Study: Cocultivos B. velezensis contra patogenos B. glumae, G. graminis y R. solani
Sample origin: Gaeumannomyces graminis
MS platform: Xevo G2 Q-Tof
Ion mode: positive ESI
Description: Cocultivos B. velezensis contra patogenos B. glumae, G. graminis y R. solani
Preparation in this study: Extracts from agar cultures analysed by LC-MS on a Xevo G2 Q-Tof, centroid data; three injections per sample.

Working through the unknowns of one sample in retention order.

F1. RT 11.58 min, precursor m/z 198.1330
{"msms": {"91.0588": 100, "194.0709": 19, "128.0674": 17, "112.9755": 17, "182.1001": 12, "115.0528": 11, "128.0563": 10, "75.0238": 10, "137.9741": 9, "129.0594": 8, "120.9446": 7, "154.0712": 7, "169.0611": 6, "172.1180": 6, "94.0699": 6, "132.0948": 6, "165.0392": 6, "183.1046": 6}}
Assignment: Tentative composition C11H20NS+.
Fragment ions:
m/z 91.0588 C4H11S+

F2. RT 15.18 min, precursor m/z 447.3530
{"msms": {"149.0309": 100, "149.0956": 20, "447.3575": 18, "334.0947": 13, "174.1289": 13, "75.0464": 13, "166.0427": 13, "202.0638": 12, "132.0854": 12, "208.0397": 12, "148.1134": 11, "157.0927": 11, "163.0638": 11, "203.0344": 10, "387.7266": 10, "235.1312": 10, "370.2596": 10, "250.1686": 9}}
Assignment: Fragments with one fitting formula: 174.1289 C12H16N+, 148.1134 C10H14N+.

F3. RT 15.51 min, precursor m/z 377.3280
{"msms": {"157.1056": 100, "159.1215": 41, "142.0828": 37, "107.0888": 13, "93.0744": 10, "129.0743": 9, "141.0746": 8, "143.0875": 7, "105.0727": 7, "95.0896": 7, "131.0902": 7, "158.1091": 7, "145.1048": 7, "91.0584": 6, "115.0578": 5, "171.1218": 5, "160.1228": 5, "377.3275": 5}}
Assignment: Ranked ion formulas (unconfirmed): C25H45S+ (64% of fragment height).
